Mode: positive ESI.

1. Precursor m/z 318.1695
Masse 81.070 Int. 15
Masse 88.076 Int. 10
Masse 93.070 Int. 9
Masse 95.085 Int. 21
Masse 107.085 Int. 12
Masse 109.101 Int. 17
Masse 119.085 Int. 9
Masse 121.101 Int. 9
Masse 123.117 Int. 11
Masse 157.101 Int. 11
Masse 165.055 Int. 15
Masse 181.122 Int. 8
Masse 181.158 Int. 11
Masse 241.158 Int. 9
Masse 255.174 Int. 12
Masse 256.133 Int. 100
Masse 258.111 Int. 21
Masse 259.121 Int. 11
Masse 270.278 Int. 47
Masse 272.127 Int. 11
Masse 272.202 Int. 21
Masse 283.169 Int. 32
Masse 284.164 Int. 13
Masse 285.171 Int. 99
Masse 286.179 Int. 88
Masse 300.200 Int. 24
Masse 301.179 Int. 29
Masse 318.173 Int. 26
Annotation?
Best ion formula, uncertain: C18H24NO4+. RT = 9.8 min

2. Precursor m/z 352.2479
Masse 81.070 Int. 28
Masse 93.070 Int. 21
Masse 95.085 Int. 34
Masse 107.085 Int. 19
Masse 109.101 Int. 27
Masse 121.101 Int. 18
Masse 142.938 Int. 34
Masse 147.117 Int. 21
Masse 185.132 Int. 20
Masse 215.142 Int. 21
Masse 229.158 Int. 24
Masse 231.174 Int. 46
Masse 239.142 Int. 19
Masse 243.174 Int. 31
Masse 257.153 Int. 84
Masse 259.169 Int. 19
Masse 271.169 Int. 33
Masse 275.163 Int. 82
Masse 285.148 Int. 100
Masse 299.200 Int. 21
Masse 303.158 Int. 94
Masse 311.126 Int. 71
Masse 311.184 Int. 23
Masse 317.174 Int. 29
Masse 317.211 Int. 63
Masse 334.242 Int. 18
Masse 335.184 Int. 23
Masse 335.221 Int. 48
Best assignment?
Likely formula C20H30O4 ([M+NH4]+, ion C20H34NO4+). Confidence 0.85. RT = 9.8 min.
Peaks:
  81.070: C6H9+
  93.070: C7H9+
  95.085: C7H11+
  107.085: C8H11+
  109.101: C8H13+
  121.101: C9H13+
  147.117: C11H15+
  185.132: C14H17+ loss of C6H17NO4
  231.174: C16H23O+ loss of C4H11NO3
  239.142: C17H19O+ loss of C3H15NO3
  243.174: C17H23O+ loss of C3H11NO3
  257.153: C17H21O2+ loss of C3H13NO2
  259.169: C17H23O2+ loss of C3H11NO2
  271.169: C18H23O2+ loss of C2H11NO2
  275.163: C17H23O3+ loss of C3H11NO
  299.200: C20H27O2+ loss of 2 H2O + NH3
  317.211: C20H29O3+ loss of H2O + NH3
  335.221: C20H31O4+ loss of NH3

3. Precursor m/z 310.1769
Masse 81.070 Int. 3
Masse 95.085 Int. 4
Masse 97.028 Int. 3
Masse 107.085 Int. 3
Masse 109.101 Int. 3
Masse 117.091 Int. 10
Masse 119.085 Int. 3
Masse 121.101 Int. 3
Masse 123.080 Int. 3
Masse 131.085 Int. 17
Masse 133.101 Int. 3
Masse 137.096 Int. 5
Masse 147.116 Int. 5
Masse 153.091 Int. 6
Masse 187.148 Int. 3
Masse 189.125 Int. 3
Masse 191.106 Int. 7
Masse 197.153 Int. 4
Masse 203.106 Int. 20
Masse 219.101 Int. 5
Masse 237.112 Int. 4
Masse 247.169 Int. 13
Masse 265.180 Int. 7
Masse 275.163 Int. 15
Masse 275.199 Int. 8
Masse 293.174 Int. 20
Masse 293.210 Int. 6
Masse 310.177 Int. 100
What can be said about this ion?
Best ion formula, uncertain: C18H25NNaO2+. Another ion of the same compound would help confirm this. Confidence 0.83. RT = 9.8 min.
Peaks:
  81.070: C6H9+
  95.085: C7H11+
  97.028: C5H5O2+
  107.085: C8H11+
  109.101: C8H13+
  117.091: C6H13O2+ loss of C12H12NNa
  119.085: C9H11+ loss of C9H14NNaO2
  121.101: C9H13+ loss of C9H12NNaO2
  123.080: C8H11O+ loss of C10H14NNaO
  131.085: C10H11+ loss of C8H14NNaO2
  137.096: C9H13O+ loss of C9H12NNaO
  147.116: C11H15+ loss of C7H10NNaO2
  153.091: C9H13O2+ loss of C9H12NNa
  187.148: C14H19+ loss of C4H6NNaO2
  189.125: C11H18NaO+ loss of C7H7NO
  191.106: C12H15O2+ loss of C6H10NNa
  197.153: C12H21O2+ loss of C6H4NNa
  203.106: C13H15O2+ loss of C5H10NNa
  237.112: C14H16NNaO+•
  247.169: C16H23O2+ loss of C2H2NNa
  265.180: C17H24NNa+•
  293.174: C18H24NNaO+•
  310.177: C18H25NNaO2+ precursor

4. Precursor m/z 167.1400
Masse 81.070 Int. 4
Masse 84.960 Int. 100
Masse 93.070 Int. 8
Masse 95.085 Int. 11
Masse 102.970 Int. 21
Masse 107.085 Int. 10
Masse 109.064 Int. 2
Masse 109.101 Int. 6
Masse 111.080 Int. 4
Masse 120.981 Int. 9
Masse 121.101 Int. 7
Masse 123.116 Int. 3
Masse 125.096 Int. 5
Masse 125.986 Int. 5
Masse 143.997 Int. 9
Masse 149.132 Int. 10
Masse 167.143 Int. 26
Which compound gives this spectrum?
Best ion formula, uncertain: C11H19O+. Some main peaks are unassigned, so the spectrum may be mixed. RT = 9.8 min

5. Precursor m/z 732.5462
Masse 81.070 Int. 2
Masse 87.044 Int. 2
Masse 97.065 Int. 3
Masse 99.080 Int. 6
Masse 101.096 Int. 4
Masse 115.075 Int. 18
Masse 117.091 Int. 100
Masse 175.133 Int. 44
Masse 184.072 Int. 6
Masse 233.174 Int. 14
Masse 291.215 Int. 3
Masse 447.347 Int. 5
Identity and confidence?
[M+NH4]+ of C36H74O13, probably PPG (12), CC(O)COC(C)COC(C)COC(C)COC(C)COC(C)COC(C)COC(C)COC(C)COC(C)COC(C)COC(C)CO. Confidence 0.89. RT = 9.8 min.
Peaks:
  99.080: C6H11O+
  101.096: C6H13O+
  115.075: C6H11O2+
  117.091: C6H13O2+
  175.133: C9H19O3+
  233.174: C12H25O4+
Chance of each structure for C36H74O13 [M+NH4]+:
  PPG (12), CC(O)COC(C)COC(C)COC(C)COC(C)COC(C)COC(C)COC(C)COC(C)COC(C)COC(C)COC(C)CO (0.89)
  something else (0.11)

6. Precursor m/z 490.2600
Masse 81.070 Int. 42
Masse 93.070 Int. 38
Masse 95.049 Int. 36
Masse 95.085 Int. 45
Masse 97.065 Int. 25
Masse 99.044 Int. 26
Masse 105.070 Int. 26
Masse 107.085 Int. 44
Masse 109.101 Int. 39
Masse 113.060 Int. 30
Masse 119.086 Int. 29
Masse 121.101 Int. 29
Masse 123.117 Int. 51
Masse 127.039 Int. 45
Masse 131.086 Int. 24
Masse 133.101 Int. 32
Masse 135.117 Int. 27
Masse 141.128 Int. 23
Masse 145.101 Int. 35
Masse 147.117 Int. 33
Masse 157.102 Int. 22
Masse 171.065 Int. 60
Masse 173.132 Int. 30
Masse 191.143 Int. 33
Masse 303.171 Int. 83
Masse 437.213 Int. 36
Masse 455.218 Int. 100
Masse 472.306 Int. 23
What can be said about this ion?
Low-mass fragments fit 173.132 C13H17+, 171.065 C8H11O4+, 147.117 C11H15+, 141.128 C9H17O+, 135.117 C10H15+, 131.086 C10H11+, 127.039 C6H7O3+, 123.117 C9H15+, 121.101 C9H13+, 119.086 C9H11+, 113.060 C6H9O2+, 109.101 C8H13+, 107.085 C8H11+, 105.070 C8H9+, 99.044 C5H7O2+, 97.065 C6H9O+, 95.085 C7H11+, 95.049 C6H7O+, 93.070 C7H9+, 81.070 C6H9+. Formula: undetermined. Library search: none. RT = 9.8 min

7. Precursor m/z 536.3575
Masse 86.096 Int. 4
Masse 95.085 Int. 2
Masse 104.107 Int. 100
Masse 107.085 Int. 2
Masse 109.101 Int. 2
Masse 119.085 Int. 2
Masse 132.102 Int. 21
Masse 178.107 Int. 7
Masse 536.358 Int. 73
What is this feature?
Ion formula C30H50NO7+; adduct and structure open. A better scan would help confirm this. Confidence 0.97. RT = 9.9 min.
Peaks:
  104.107: C5H14NO+
  132.102: C6H14NO2+
  178.107: C7H16NO4+
  536.358: C30H50NO7+ precursor

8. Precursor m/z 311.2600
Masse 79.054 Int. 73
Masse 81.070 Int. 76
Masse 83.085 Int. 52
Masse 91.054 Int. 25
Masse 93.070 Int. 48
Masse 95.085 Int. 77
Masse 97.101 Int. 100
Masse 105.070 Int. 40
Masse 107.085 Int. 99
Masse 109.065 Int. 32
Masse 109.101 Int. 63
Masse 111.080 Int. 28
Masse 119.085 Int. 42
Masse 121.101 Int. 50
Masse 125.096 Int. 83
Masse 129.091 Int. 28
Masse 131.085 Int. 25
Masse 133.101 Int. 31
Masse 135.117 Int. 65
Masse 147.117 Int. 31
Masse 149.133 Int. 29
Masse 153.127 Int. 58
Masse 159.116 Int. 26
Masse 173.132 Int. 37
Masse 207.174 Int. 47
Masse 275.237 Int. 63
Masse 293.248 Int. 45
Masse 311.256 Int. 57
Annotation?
Low-mass fragments fit 149.133 C11H17+, 111.080 C7H11O+, 109.101 C8H13+, 109.065 C7H9O+, 107.085 C8H11+, 105.070 C8H9+, 97.101 C7H13+, 95.085 C7H11+, 93.070 C7H9+, 91.054 C7H7+, 83.085 C6H11+, 81.070 C6H9+, 79.054 C6H7+. Formula: undetermined. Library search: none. RT = 9.9 min

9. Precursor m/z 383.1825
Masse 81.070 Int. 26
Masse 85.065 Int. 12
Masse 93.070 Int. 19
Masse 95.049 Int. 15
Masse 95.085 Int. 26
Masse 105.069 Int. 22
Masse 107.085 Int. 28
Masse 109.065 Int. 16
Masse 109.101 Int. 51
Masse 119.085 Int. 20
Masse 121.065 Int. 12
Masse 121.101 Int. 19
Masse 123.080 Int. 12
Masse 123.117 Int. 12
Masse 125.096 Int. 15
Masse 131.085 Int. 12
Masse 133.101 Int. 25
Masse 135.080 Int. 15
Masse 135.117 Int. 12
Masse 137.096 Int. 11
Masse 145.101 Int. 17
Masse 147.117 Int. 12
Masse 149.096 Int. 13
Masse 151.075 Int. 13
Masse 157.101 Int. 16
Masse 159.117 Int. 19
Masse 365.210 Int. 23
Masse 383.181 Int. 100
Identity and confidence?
Likely formula C21H28O5 ([M+Na]+, ion C21H28NaO5+). Confidence 0.83. RT = 9.9 min.
Peaks:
  81.070: C6H9+
  85.065: C5H9O+
  93.070: C7H9+
  95.049: C6H7O+
  95.085: C7H11+
  105.069: C8H9+
  107.085: C8H11+
  109.065: C7H9O+
  109.101: C8H13+
  119.085: C9H11+
  121.065: C8H9O+
  121.101: C9H13+
  123.080: C8H11O+
  123.117: C9H15+
  125.096: C8H13O+
  131.085: C10H11+
  135.080: C9H11O+
  135.117: C10H15+
  137.096: C9H13O+
  147.117: C11H15+
  149.096: C10H13O+
  151.075: C9H11O2+
  157.101: C12H13+
  159.117: C12H15+
  383.181: C21H28NaO5+ precursor

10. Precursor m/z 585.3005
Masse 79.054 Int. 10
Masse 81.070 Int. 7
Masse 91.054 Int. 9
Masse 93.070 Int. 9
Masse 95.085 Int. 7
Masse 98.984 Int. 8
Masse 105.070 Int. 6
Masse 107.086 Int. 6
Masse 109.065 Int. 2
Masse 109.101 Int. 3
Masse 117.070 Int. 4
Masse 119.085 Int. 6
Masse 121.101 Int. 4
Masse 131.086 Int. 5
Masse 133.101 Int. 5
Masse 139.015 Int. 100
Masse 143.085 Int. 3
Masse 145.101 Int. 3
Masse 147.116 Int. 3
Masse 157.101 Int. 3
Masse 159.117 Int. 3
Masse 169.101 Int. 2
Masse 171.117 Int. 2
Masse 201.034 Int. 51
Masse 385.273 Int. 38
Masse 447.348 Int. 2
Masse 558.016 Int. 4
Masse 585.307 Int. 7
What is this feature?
Low-mass fragments fit 119.085 C9H11+, 107.086 C8H11+, 105.070 C8H9+, 95.085 C7H11+, 93.070 C7H9+, 91.054 C7H7+, 81.070 C6H9+, 79.054 C6H7+. Ranked ion formulas (unconfirmed): C26H50O12P+ (97% of fragment height); C31H46NaO9+ (97% of fragment height). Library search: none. RT = 9.9 min

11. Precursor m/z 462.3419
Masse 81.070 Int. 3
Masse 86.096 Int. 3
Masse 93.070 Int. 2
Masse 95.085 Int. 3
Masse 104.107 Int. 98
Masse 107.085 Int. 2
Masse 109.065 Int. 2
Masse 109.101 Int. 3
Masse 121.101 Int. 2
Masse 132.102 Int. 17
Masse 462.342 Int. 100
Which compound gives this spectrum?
Tentatively LDGCC 14:0, CCCCCCCCCCCCCC(=O)OCC(O)COC(OCC[N+](C)(C)C)C(=O)[O-] or a related isomer (C24H47NO7, [M+H]+). Confidence 0.66. RT = 9.9 min.
Peaks:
  104.107: C5H14NO+
  132.102: C6H14NO2+
  462.342: C24H48NO7+ precursor
Chance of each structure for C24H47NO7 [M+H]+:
  LDGCC 14:0, CCCCCCCCCCCCCC(=O)OCC(O)COC(OCC[N+](C)(C)C)C(=O)[O-] (0.44)
  something else (0.56)

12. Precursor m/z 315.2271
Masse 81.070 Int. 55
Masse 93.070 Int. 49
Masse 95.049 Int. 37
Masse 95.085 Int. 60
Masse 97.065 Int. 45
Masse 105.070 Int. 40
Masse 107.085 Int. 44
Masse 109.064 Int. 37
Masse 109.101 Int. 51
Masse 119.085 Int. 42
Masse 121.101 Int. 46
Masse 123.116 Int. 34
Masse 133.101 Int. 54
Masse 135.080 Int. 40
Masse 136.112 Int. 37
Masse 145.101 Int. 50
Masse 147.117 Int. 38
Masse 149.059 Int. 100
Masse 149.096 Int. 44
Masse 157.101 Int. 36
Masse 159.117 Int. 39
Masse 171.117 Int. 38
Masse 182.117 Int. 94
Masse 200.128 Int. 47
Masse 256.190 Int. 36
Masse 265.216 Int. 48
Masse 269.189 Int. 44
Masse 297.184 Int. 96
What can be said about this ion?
Likely formula C16H27NO4 ([M+NH4]+, ion C16H31N2O4+). A better scan would help confirm this. Confidence 0.84. RT = 10.0 min.
Peaks:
  81.070: C6H9+
  93.070: C7H9+
  95.049: C6H7O+
  95.085: C7H11+
  97.065: C6H9O+
  105.070: C8H9+
  107.085: C8H11+
  109.064: C7H9O+
  109.101: C8H13+
  119.085: C9H11+ loss of C7H20N2O4
  121.101: C9H13+ loss of C7H18N2O4
  123.116: C9H15+ loss of C7H16N2O4
  135.080: C9H11O+ loss of C7H20N2O3
  136.112: C9H14N+ loss of C7H17NO4
  147.117: C11H15+ loss of C5H16N2O4
  149.059: C9H9O2+ loss of C7H22N2O2
  149.096: C10H13O+ loss of C6H18N2O3
  157.101: C12H13+ loss of C4H18N2O4
  159.117: C12H15+ loss of C4H16N2O4
  171.117: C13H15+ loss of C3H16N2O4
  182.117: C10H16NO2+ loss of C6H15NO2
  200.128: C10H18NO3+ loss of C6H13NO
  256.190: C14H26NO3+ loss of C2H5NO

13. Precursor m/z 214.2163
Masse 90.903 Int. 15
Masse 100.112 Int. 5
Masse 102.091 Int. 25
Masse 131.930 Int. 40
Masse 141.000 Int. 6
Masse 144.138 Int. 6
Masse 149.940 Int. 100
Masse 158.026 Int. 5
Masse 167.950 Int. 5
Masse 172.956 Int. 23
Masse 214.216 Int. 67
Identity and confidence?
Likely inorganic or metal-containing ion. Confidence 0.80. RT = 10.0 min

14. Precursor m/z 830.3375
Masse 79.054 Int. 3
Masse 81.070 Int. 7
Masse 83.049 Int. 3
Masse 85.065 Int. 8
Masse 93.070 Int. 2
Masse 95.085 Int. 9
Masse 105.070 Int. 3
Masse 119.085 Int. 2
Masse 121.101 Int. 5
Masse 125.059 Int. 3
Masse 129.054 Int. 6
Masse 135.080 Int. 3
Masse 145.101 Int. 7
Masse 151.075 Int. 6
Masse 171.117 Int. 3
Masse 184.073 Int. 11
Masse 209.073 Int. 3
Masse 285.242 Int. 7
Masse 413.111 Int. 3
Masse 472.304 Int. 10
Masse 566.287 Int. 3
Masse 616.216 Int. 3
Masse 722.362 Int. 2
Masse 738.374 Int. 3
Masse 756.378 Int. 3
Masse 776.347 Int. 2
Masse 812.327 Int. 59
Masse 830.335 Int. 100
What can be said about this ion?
Mass differences fit H2O to 812.327. Low-mass fragments fit 135.080 C9H11O+, 129.054 C6H9O3+, 125.059 C7H9O2+, 121.101 C9H13+, 95.085 C7H11+, 85.065 C5H9O+, 83.049 C5H7O+, 81.070 C6H9+, 79.054 C6H7+. Formula: undetermined. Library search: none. RT = 10.0 min

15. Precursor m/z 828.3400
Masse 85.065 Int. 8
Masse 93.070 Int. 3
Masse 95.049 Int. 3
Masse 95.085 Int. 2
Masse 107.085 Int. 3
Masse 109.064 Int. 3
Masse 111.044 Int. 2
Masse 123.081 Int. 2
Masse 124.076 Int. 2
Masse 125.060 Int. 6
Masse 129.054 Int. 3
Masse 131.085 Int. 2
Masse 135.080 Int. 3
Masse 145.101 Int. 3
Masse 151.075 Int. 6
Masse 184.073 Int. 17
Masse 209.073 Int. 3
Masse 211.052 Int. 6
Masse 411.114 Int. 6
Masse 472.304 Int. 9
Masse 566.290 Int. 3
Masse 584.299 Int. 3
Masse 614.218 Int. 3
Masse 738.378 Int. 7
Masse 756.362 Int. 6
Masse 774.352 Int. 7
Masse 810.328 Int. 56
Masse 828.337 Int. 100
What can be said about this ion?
Mass differences fit H2O to 810.328. Low-mass fragments fit 135.080 C9H11O+, 129.054 C6H9O3+, 125.060 C7H9O2+, 93.070 C7H9+, 85.065 C5H9O+. Formula: undetermined. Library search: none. RT = 10.0 min

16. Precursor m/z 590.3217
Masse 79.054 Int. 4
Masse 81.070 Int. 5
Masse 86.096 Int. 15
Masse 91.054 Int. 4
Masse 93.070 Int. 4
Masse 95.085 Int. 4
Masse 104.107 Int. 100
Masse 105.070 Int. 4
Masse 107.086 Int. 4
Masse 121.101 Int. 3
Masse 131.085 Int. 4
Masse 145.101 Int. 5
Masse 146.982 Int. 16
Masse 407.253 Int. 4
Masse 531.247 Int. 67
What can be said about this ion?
Tentatively the lipid LPC 22:6 (C30H50NO7P, [M+Na]+). Confidence 0.67. RT = 10.0 min.
Peaks:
  79.054: C6H7+
  81.070: C6H9+
  86.096: C5H12N+
  91.054: C7H7+
  93.070: C7H9+
  104.107: C5H14NO+
  107.086: C8H11+
  146.982: C2H5NaO4P+
  531.247: C27H41NaO7P+ loss of C3H9N

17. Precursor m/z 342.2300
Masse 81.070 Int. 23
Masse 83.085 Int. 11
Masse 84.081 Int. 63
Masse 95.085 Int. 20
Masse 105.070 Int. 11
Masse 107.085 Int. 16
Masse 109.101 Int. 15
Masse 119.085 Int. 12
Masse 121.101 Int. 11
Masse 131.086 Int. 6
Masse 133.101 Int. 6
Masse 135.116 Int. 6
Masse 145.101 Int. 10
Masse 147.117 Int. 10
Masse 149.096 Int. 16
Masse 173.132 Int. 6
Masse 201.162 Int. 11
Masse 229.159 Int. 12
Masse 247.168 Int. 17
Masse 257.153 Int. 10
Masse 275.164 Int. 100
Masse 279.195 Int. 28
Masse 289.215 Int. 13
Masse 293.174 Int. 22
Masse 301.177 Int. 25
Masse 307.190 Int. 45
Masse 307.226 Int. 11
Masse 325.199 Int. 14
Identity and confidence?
Low-mass fragments fit 149.096 C10H13O+, 147.117 C11H15+, 135.116 C10H15+, 131.086 C10H11+, 121.101 C9H13+, 119.085 C9H11+, 109.101 C8H13+, 107.085 C8H11+, 105.070 C8H9+, 95.085 C7H11+, 84.081 C5H10N+, 83.085 C6H11+, 81.070 C6H9+. Formula: undetermined. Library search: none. RT = 10.0 min

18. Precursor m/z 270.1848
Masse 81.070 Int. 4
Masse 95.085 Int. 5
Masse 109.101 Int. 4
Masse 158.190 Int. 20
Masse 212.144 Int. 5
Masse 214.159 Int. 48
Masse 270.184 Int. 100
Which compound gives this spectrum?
Likely formula C18H23NO ([M+H]+, ion C18H24NO+). Confidence 0.83. RT = 10.0 min.
Peaks:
  81.070: C6H9+ loss of C12H15NO
  95.085: C7H11+ loss of C11H13NO
  109.101: C8H13+ loss of C10H11NO
  214.159: C15H20N+ loss of C3H4O
  270.184: C18H24NO+ precursor

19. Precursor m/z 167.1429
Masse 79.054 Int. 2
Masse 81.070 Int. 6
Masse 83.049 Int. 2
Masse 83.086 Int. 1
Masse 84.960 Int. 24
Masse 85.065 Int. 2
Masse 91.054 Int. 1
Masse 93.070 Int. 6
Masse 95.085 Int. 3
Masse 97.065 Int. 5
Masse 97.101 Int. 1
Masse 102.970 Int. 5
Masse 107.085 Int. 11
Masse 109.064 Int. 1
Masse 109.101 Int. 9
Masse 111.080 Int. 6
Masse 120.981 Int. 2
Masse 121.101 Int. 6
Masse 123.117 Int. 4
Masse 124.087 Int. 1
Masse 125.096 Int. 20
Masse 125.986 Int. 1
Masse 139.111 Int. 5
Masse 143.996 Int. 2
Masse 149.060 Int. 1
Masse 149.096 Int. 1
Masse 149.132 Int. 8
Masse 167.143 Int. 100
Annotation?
Ion formula C11H19O+; adduct and structure open. Confidence 1.00. RT = 10.1 min.
Peaks:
  79.054: C6H7+ loss of C5H12O
  81.070: C6H9+ loss of C5H10O
  83.049: C5H7O+ loss of C6H12
  83.086: C6H11+ loss of C5H8O
  85.065: C5H9O+ loss of C6H10
  93.070: C7H9+ loss of C4H10O
  95.085: C7H11+ loss of C4H8O
  97.065: C6H9O+ loss of C5H10
  107.085: C8H11+ loss of C3H8O
  109.064: C7H9O+ loss of C4H10
  109.101: C8H13+ loss of C3H6O
  111.080: C7H11O+ loss of C4H8
  121.101: C9H13+ loss of C2H6O
  123.117: C9H15+ loss of C2H4O
  125.096: C8H13O+ loss of C3H6
  139.111: C9H15O+ loss of C2H4
  149.132: C11H17+ loss of H2O
  167.143: C11H19O+ precursor
